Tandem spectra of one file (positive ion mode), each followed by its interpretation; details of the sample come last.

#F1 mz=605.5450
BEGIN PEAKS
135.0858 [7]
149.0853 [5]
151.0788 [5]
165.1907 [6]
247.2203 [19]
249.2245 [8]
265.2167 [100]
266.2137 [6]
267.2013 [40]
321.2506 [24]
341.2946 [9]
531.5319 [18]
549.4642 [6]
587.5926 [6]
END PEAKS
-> The ion is C39H73O4+. This scan alone may not settle the call. Elutes at 3871 s.

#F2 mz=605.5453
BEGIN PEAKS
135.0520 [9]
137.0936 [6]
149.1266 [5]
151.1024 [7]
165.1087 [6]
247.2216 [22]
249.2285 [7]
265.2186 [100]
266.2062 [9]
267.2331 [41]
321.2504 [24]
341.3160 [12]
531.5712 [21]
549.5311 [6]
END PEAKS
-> Tentative composition C39H73O4+. Elutes at 3936 s.

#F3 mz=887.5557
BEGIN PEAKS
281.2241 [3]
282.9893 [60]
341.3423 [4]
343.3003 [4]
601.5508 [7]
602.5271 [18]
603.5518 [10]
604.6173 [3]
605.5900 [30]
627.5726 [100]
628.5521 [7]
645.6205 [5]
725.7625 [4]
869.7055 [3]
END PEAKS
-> The ion is C45H85NaO13P+. This scan alone may not settle the call. Elutes at 3828 s.

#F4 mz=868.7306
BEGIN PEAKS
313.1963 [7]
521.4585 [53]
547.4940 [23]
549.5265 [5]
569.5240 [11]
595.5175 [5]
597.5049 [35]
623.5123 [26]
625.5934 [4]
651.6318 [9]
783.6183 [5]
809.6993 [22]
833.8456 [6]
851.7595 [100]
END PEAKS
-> The ion is C55H98NO6+. Elutes at 3857 s.

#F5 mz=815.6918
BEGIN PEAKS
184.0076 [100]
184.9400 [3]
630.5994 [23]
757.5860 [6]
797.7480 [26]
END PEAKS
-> Tentative composition C47H96N2O6P+. Elutes at 3890 s.

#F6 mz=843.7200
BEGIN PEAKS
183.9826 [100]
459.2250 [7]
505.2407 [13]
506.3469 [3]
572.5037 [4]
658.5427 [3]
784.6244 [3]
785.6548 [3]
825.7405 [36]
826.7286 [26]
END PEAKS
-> Tentative composition C49H100N2O6P+. This scan alone may not settle the call. Some main peaks are unassigned, so the spectrum may be mixed. Elutes at 3831 s.

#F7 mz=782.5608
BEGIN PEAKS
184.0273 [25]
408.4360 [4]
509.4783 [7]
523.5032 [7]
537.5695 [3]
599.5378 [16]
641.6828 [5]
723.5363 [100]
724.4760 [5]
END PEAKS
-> Tentative composition C44H81NO8P+. This scan alone may not settle the call. Elutes at 3951 s.

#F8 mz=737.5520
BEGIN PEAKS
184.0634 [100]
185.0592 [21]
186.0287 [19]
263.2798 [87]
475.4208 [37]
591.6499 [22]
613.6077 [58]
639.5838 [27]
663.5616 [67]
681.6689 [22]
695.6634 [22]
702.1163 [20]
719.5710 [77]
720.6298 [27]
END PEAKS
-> Tentative composition C42H78N2O6P+. This scan alone may not settle the call. Elutes at 3895 s.

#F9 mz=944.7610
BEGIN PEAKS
269.2372 [4]
293.1893 [3]
311.2553 [4] [C19H35O3+]
313.2944 [27]
597.5380 [5] [C37H73O5+]
599.5251 [100] [C39H69NO3+•]
601.5859 [6] [C41H77O2+]
623.5046 [78] [C37H69NO6+•]
625.5265 [6] [C45H69O+]
671.4985 [17] [C45H67O4+]
808.6899 [8] [C56H90NO2+]
909.7805 [6]
927.7618 [59] [C61H101NO5+•]
END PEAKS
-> Tentative composition C61H102NO6+. This scan alone may not settle the call. Elutes at 3916 s.

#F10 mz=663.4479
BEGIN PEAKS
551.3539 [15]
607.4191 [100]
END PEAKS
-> Tentative composition C42H64O4P+. This scan alone may not settle the call. Some main peaks are unassigned, so the spectrum may be mixed. Elutes at 3838 s.

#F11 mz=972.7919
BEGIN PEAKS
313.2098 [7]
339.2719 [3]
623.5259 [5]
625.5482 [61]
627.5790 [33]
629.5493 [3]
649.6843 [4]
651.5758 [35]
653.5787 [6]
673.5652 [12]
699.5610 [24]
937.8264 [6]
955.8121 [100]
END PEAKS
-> Tentative composition C63H106NO6+. Elutes at 3947 s.

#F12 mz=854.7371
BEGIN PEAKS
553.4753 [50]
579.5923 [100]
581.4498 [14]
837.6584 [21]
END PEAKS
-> The ion is C51H100NO8+. This scan alone may not settle the call. Elutes at 3839 s.

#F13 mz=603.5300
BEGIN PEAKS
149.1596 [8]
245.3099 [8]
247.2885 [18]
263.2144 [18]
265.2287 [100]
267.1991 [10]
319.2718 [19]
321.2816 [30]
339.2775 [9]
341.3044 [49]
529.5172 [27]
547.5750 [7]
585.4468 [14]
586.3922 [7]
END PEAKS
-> Tentative composition C39H71O4+. Elutes at 3833 s.

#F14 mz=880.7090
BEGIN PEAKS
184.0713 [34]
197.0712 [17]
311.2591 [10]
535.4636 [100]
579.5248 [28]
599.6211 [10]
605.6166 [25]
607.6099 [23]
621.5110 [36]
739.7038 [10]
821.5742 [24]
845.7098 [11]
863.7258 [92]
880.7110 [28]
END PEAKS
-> Tentative composition C52H99NO7P+. This scan alone may not settle the call. Elutes at 3887 s.

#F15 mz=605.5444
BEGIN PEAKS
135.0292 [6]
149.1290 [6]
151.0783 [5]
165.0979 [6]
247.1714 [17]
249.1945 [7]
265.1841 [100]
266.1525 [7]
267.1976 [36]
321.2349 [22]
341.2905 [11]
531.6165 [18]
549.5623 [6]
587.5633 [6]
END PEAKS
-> The ion is C39H73O4+. This scan alone may not settle the call. Elutes at 3809 s.

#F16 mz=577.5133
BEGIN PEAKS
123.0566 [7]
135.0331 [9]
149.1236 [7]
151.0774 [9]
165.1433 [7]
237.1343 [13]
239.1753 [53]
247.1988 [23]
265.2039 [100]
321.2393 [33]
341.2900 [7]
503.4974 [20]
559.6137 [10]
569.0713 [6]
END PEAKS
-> The ion is C37H69O4+. This scan alone may not settle the call. Elutes at 3847 s.

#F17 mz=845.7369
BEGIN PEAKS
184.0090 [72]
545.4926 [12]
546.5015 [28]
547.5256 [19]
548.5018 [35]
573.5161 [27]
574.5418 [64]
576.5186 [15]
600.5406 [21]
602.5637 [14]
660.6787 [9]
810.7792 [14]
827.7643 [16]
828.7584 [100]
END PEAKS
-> Tentative composition C53H98NO6+. The selected precursor is its M+1 isotope peak. Elutes at 3894 s.

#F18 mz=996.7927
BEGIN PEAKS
311.2094 [4]
339.2413 [5]
649.5499 [22] [C44H73O3+]
651.5640 [100] [C44H75O3+]
653.6220 [4]
697.5491 [18] [C48H73O3+]
979.8214 [44]
END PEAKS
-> Tentative composition C65H106NO6+. Elutes at 3915 s.

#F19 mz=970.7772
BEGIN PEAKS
311.1940 [3]
313.2226 [6]
339.2459 [5]
623.5142 [15] [C45H67O+]
625.5611 [100]
627.4144 [7]
649.5796 [15]
671.5214 [4]
697.5493 [14] [C48H73O3+]
953.7907 [44]
END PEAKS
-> Tentative composition C63H104NO6+. Elutes at 3908 s.

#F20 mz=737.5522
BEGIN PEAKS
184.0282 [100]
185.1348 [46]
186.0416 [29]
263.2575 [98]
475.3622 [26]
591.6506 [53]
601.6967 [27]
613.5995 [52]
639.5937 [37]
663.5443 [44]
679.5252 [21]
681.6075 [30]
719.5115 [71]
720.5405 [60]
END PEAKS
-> Tentative composition C42H78N2O6P+. This scan alone may not settle the call. Elutes at 3835 s.

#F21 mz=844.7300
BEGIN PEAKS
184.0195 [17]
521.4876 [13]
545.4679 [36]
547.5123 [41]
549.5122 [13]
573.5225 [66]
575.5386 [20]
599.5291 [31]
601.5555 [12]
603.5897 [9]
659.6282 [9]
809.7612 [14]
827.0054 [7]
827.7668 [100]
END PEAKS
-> Tentative composition C53H98NO6+. This scan alone may not settle the call. Elutes at 3898 s.

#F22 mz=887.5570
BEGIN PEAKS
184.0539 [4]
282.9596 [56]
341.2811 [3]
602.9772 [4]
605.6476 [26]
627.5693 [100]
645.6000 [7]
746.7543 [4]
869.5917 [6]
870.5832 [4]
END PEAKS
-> The ion is C45H85NaO13P+. This scan alone may not settle the call. Elutes at 3910 s.

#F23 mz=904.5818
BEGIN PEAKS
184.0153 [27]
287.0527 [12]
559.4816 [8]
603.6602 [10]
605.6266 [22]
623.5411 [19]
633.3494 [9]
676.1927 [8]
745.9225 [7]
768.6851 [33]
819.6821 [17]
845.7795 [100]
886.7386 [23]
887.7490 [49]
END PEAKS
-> Tentative composition C47H87NO13P+. Some main peaks are unassigned, so the spectrum may be mixed. Elutes at 3832 s.

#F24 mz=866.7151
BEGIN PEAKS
293.1749 [4]
311.2105 [7]
521.4758 [100]
593.4785 [7]
595.5039 [11] [C40H67O3+]
621.5326 [9]
623.5374 [4]
807.6926 [12]
849.7297 [29]
END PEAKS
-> The ion is C55H96NO6+. Likely class: Glycerolipids. This scan alone may not settle the call. Elutes at 3836 s.

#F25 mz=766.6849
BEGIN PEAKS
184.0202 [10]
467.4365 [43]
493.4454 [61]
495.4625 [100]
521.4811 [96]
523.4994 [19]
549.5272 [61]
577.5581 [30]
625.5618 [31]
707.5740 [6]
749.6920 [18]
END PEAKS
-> The ion is C47H92NO6+. This scan alone may not settle the call. Elutes at 3874 s.

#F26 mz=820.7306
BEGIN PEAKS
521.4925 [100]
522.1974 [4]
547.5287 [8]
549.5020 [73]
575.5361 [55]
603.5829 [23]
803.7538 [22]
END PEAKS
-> The ion is C51H98NO6+. This scan alone may not settle the call. Elutes at 3953 s.

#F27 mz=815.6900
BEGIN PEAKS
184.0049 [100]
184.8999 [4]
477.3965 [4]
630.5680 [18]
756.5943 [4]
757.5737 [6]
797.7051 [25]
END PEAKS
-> Tentative composition C47H96N2O6P+. This scan alone may not settle the call. Elutes at 3806 s.

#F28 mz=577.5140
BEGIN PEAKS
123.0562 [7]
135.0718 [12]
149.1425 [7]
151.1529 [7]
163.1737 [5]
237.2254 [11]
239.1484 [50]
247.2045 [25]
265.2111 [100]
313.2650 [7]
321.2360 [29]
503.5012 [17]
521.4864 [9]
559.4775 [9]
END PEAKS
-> Tentative composition C37H69O4+. This scan alone may not settle the call. Elutes at 3918 s.

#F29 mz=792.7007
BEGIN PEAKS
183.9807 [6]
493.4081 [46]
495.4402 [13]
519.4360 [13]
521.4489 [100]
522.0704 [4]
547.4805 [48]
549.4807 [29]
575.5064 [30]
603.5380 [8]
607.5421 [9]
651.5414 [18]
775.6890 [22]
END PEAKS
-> The ion is C49H94NO6+. Elutes at 3872 s.

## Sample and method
Organism: Homo sapiens
Mass spectrometer: LTQ Orbitrap Velos
Preparation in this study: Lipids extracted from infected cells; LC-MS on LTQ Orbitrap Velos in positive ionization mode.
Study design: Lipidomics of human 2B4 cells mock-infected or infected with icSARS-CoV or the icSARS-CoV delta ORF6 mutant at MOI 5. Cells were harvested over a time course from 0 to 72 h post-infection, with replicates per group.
This injection: material: cells; time: 24 h post-infection; dose: MOI 5; strain: 2B4; treatment: icSARS-CoV infection; method: lipidomics, positive ionization, LTQ Orbitrap Velos
Dataset: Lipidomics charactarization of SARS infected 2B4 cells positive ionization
Tags: proteomics
